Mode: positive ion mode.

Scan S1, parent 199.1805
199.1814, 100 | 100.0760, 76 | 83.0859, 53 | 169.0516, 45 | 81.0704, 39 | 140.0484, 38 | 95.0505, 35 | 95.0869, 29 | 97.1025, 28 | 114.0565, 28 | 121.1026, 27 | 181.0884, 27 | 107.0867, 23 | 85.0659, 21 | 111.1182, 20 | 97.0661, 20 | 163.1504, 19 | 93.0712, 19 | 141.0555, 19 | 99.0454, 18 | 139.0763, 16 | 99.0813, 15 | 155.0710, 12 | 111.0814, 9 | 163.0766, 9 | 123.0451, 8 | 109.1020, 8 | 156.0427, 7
Tentative composition C11H23N2O+. This scan alone may not settle the call. RT = 10 s

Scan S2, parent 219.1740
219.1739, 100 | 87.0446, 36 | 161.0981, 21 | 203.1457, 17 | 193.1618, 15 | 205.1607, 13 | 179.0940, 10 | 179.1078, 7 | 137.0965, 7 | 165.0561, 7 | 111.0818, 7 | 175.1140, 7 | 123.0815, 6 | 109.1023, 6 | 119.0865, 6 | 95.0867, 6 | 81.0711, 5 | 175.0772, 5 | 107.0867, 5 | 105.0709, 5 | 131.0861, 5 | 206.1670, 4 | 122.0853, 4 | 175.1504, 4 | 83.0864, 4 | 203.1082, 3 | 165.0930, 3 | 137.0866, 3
Tentative composition C15H23O+. RT = 11 s

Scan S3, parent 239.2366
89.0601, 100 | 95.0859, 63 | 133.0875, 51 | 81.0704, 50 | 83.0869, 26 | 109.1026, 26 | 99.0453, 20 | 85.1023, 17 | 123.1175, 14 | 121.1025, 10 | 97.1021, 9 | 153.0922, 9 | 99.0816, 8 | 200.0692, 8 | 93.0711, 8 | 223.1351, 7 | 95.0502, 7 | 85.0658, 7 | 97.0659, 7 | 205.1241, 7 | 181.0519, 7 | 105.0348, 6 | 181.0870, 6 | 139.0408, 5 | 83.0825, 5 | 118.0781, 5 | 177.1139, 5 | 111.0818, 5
Tentative composition C16H31O+. This spectrum alone may not be enough to confirm it. RT = 12 s

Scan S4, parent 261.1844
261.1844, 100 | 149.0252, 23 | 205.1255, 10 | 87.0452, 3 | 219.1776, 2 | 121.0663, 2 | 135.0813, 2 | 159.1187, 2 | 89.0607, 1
Tentative composition C17H25O2+. This spectrum alone may not be enough to confirm it. RT = 14 s

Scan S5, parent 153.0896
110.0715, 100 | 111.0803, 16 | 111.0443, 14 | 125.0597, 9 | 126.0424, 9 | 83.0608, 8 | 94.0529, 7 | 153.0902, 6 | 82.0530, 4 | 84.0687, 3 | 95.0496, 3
Likely formula C9H12O2 ([M+H]+, ion C9H13O2+). RT = 15 s

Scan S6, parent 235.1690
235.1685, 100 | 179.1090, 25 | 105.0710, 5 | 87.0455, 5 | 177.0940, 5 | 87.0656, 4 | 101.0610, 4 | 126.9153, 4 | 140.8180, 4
Ion formula C15H23O2+; adduct and structure open. This scan alone may not settle the call. RT = 17 s

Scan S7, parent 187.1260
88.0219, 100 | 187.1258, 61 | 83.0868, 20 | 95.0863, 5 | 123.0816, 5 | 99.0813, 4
[M+H]+ of C9H18N2S; best candidate, uncertain: 3-cyclohexyl-1,1-dimethylthiourea, CN(C)C(=S)NC1CCCCC1. RT = 28 s.
Assigned peaks: 88.0219 = C3H6NS+; 95.0863 = C7H11+; 187.1258 = precursor
Ranked candidates for C9H18N2S [M+H]+: 3-cyclohexyl-1,1-dimethylthiourea, CN(C)C(=S)NC1CCCCC1 (65%); none of these (35%)

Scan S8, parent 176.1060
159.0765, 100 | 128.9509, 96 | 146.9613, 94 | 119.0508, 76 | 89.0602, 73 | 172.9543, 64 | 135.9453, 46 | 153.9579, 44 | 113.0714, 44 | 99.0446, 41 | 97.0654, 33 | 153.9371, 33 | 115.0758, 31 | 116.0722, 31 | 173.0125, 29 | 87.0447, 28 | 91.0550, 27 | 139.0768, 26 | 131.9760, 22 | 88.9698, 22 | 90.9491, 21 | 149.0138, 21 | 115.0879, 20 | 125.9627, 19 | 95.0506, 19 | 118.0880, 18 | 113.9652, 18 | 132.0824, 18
Tentative composition C11H14NO+. This scan alone may not settle the call. Some main peaks are unassigned, so the spectrum may be mixed. RT = 31 s

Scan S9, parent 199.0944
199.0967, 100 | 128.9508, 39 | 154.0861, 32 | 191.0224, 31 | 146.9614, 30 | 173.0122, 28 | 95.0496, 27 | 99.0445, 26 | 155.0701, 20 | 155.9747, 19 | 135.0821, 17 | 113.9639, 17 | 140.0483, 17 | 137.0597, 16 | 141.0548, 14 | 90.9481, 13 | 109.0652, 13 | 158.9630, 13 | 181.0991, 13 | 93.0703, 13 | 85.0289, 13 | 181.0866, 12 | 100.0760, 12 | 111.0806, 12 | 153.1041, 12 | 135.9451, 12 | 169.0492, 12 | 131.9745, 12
Ion formula C10H15O4+; adduct and structure open. RT = 32 s

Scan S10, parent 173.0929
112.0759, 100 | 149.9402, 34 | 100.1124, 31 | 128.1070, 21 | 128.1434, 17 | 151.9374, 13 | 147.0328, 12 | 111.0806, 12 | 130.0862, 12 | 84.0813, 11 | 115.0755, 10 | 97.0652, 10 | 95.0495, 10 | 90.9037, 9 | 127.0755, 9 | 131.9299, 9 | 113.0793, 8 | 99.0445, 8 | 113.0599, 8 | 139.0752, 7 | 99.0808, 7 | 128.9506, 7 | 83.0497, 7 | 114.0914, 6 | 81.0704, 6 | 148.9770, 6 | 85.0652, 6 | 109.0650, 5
Likely formula C7H12N2O3 ([M+H]+, ion C7H13N2O3+). RT = 32 s.
Assigned peaks: 81.0704 = C6H9+; 83.0497 = C5H7O+; 84.0813 = C5H10N+; 85.0652 = C5H9O+; 95.0495 = C6H7O+; 97.0652 = C6H9O+; 99.0445 = C5H7O2+; 99.0808 = C6H11O+; 112.0759 = C6H10NO+; 113.0599 = C6H9O2+; 114.0914 = C6H12NO+; 115.0755 = C6H11O2+; 130.0862 = C6H12NO2+

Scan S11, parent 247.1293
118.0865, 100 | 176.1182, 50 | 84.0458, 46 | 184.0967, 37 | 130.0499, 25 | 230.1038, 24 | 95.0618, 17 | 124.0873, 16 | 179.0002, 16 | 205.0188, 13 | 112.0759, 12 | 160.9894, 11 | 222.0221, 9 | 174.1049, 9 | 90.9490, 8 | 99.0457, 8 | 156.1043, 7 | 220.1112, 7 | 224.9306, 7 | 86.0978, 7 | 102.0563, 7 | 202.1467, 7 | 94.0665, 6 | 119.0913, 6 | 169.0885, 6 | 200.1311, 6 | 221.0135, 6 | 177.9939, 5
Mass differences fit NH3 to 230.1038, C5H7NO3 to 118.0865. Small ions: 130.0499 C5H8NO3+, 124.0873 C6H10N3+, 118.0865 C5H12NO2+, 112.0759 C6H10NO+. RT = 32 s

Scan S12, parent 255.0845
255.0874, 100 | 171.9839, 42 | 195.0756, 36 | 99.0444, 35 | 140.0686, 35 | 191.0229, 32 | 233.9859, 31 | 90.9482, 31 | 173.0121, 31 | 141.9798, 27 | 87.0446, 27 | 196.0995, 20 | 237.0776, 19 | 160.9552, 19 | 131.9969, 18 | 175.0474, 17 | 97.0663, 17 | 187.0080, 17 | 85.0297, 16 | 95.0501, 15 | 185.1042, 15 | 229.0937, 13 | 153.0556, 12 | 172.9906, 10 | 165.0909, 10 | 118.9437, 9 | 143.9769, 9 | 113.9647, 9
Small ions: 99.0444 C5H7O2+, 87.0446 C4H7O2+. RT = 33 s

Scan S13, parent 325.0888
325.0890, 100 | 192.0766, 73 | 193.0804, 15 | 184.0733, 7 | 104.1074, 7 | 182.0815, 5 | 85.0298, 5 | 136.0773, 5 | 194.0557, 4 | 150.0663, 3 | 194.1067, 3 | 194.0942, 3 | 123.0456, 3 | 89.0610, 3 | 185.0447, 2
Tentative composition C13H18NaO8+. This scan alone may not settle the call. RT = 33 s

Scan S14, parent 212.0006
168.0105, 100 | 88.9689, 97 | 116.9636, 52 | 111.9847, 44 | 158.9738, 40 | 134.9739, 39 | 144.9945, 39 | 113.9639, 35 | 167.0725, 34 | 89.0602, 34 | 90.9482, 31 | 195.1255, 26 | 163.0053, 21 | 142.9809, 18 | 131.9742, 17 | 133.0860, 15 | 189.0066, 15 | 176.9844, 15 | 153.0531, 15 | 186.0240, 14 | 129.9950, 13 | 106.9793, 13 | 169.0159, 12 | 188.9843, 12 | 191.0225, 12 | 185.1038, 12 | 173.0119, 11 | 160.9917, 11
Likely iron adduct ion: FeC7H10NO3+. RT = 33 s

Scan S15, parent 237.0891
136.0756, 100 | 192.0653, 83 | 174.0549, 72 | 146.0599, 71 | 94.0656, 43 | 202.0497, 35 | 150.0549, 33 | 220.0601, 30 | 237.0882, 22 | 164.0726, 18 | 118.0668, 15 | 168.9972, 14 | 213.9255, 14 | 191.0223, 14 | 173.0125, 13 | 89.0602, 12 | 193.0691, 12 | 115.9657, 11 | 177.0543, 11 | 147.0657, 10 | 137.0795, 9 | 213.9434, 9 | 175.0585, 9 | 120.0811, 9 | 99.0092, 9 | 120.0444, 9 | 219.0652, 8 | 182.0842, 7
Tentatively Formylkynurenine, NC(CC(=O)c1ccccc1NC=O)C(=O)O or a related isomer (C11H12N2O4, [M+H]+). RT = 34 s.
Assigned peaks: 89.0602 = C4H9O2+; 94.0656 = C6H8N+; 120.0444 = C7H6NO+; 120.0811 = C8H10N+; 136.0756 = C8H10NO+; 146.0599 = C9H8NO+; 150.0549 = C8H8NO2+; 174.0549 = C10H8NO2+; 177.0543 = C10H9O3+; 191.0223 = C9H5NO4+•; 192.0653 = C10H10NO3+; 202.0497 = C11H8NO3+; 220.0601 = C11H10NO4+; 237.0882 = precursor
Ranked candidates for C11H12N2O4 [M+H]+: Formylkynurenine, NC(CC(=O)c1ccccc1NC=O)C(=O)O (21%); none of these (79%)

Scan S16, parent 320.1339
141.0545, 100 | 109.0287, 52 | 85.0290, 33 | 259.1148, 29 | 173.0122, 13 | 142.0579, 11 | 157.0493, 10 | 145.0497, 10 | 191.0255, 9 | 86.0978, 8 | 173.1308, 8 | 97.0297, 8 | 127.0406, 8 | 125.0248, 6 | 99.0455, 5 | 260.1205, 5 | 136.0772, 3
Likely formula C13H18O8 ([M+NH4]+, ion C13H22NO8+). This scan alone may not settle the call. RT = 34 s.
Assigned peaks: 85.0290 = C4H5O2+; 109.0287 = C6H5O2+; 141.0545 = C7H9O3+; 145.0497 = C6H9O4+; 157.0493 = C7H9O4+

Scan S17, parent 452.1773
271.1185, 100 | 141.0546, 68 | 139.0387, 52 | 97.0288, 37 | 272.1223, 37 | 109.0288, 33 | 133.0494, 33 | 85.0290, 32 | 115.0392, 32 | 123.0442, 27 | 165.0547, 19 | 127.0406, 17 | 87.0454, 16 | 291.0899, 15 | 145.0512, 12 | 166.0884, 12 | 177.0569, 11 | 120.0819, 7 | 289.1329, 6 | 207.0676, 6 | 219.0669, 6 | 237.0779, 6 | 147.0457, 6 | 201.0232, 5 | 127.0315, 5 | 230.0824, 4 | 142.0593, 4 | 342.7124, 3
Tentatively COc1cc(OC2OC(COC3OCC(O)(CO)C3O)C(O)C(O)C2O)ccc1O or a related isomer (C18H26O12, [M+NH4]+). RT = 34 s.
Assigned peaks: 85.0290 = C4H5O2+; 97.0288 = C5H5O2+; 109.0288 = C6H5O2+; 115.0392 = C5H7O3+; 123.0442 = C7H7O2+; 133.0494 = C5H9O4+; 139.0387 = C7H7O3+; 141.0546 = C7H9O3+; 165.0547 = C9H9O3+; 177.0569 = C13H7N+•; 271.1185 = C13H19O6+

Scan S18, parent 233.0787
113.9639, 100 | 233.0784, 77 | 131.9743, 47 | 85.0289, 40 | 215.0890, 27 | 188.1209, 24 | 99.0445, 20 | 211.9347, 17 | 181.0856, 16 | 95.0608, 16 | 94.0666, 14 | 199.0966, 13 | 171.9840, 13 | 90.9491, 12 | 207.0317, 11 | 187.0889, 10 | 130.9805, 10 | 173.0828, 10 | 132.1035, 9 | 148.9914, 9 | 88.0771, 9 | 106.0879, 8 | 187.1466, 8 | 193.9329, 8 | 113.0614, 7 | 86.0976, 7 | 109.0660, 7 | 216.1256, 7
Tentative composition C11H14NaO4+. Another ion of the same compound would help confirm this. Some main peaks are unassigned, so the spectrum may be mixed. RT = 35 s

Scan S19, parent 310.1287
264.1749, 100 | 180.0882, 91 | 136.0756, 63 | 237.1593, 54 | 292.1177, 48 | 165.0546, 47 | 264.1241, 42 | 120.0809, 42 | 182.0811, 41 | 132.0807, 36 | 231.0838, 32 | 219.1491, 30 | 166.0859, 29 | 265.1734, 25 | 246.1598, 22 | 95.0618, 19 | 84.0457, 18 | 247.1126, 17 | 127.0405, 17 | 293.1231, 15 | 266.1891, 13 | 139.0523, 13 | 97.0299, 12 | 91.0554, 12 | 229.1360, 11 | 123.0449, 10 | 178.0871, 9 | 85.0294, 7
Tentative composition C15H20NO6+. RT = 35 s

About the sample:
Source given for the study: environmental samples
MS platform: Q Exactive
Study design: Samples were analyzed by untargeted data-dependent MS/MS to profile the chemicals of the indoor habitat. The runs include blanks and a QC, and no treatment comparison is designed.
Material: surface swab
Extract: 50% ethanol swab
Setting: roommates apartment
Data set: MS Human Habitat Group 4
